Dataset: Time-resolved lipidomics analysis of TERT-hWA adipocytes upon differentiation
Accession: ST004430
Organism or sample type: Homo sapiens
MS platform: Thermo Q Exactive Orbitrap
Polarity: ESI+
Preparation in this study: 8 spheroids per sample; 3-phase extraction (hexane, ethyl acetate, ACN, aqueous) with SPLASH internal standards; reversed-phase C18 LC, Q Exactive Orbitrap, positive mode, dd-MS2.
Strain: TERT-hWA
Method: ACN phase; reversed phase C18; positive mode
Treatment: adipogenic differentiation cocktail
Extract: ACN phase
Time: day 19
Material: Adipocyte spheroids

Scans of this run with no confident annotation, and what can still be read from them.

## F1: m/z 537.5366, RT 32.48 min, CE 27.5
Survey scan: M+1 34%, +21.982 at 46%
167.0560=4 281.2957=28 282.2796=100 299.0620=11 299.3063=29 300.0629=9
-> [M+H]+ of C34H68N2O2; probably N-[2-(hexadecanoylamino)ethyl]hexadecanamide, CCCCCCCCCCCCCCCC(=O)NCCNC(=O)CCCCCCCCCCCCCCC or a near isomer. Class: Fatty Acyls.
Assigned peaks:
  299.3063 C18H39N2O+
  282.2796 C18H36NO+
  281.2957 C18H37N2+
Ranked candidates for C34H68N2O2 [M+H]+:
  0.73 N-[2-(hexadecanoylamino)ethyl]hexadecanamide, CCCCCCCCCCCCCCCC(=O)NCCNC(=O)CCCCCCCCCCCCCCC
  0.04 2-hexyl-N-[2-(2-hexyldecanoylamino)ethyl]decanamide, CCCCCCCCC(CCCCCC)C(=O)NCCNC(=O)C(CCCCCC)CCCCCCCC
  0.23 other

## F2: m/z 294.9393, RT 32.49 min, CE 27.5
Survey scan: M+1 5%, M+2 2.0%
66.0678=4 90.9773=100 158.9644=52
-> Reads as inorganic or metal-containing ion.

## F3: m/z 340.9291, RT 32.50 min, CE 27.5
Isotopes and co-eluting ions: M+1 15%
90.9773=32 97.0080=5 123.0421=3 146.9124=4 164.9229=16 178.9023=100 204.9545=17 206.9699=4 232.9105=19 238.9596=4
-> Reads as inorganic or metal-containing ion.

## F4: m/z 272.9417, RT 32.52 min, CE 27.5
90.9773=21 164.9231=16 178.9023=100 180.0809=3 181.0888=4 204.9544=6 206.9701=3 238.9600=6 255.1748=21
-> Reads as inorganic or metal-containing ion. The spectrum may be mixed.

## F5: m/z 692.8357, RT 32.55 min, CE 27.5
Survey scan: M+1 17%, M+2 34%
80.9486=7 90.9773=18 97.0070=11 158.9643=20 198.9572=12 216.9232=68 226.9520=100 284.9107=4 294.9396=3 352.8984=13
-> Reads as inorganic or metal-containing ion.

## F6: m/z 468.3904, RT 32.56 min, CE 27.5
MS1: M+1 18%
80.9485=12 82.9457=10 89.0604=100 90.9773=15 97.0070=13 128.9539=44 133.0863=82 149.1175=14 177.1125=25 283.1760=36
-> C24H54NO7+; most likely C24H50O7 as [M+NH4]+. No structure assigned.
Assigned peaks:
  283.1760 C12H27O7+ (C12H27N lost)
  149.1175 C7H17O3+
Ranked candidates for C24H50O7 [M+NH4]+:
  0.29 Hexaethylene glycol monododecyl ether, CCCCCCCCCCCCOCCOCCOCCOCCOCCOCCO
  0.71 other

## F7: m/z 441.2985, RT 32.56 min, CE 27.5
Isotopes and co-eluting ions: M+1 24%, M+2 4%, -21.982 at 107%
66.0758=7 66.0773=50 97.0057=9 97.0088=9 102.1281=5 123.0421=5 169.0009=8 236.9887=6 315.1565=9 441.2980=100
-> Ion formula C26H42NaO4+; adduct and structure open. This ion alone may not settle the call.

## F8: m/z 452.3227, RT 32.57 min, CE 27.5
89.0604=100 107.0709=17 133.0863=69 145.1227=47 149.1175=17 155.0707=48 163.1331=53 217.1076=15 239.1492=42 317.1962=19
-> [M+NH4]+ of C22H42O8, probably Bis[2-(2-butoxyethoxy)ethyl] hexandioate, CCCCOCCOCCOC(=O)CCCCC(=O)OCCOCCOCCCC. The spectrum may be mixed.
Assigned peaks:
  239.1492 C10H23O6+
  217.1076 C10H17O5+
  163.1331 C8H19O3+ (piece *OCCOCCOCCCC)
  155.0707 C8H11O3+
  149.1175 C7H17O3+
  145.1227 C8H17O2+ (piece *CCOCCOCCCC)
  133.0863 C6H13O3+
  107.0709 C4H11O3+
  89.0604 C4H9O2+
Ranked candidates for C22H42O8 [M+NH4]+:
  0.72 Bis[2-(2-butoxyethoxy)ethyl] hexandioate, CCCCOCCOCCOC(=O)CCCCC(=O)OCCOCCOCCCC
  0.28 other

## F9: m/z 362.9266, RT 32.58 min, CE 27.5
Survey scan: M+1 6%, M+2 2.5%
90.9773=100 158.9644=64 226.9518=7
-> Probably not a sample metabolite as such: salt cluster ion, C5H5O10Na6+.

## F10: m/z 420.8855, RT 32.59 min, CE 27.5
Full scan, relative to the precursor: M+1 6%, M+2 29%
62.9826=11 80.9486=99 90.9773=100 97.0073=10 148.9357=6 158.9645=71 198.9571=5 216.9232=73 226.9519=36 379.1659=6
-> Reads as inorganic or metal-containing ion.

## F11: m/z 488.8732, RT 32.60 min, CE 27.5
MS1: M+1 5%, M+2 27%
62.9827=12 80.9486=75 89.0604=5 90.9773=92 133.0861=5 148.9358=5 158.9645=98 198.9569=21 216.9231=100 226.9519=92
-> Reads as inorganic or metal-containing ion.

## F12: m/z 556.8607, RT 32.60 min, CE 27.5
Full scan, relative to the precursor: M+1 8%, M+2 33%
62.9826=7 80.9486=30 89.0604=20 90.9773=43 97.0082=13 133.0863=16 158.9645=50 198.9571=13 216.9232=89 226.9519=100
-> Reads as inorganic or metal-containing ion.

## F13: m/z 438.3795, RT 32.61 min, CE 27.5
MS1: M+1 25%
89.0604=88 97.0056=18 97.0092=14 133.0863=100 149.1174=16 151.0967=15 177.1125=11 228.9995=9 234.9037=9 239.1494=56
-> C23H52NO6+; most likely C23H48O6 as [M+NH4]+. No structure assigned. Class: Organooxygen compounds.
Assigned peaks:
  239.1494 C10H23O6+ (C13H29N lost)
  151.0967 C6H15O4+
  149.1174 C7H17O3+
Ranked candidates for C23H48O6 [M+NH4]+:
  0.30 2-[2-[2-[2-(2-tridecoxyethoxy)ethoxy]ethoxy]ethoxy]ethanol, CCCCCCCCCCCCCOCCOCCOCCOCCOCCO
  0.07 CCCCCCCCCCCC(C)OCCOCCOCCOCCOCCO (in silico)
  0.63 other

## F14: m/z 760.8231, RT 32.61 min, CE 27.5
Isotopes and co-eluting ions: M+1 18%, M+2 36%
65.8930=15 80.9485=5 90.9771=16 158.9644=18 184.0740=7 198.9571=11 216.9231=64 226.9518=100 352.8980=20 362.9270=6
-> Probably not a sample metabolite as such: salt cluster ion, C10H10O20ClNa12+.

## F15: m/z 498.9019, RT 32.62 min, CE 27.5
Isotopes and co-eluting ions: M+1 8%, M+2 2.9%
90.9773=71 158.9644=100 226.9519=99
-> Probably not a sample metabolite as such: salt cluster ion, C7H3O10F6Na6+.
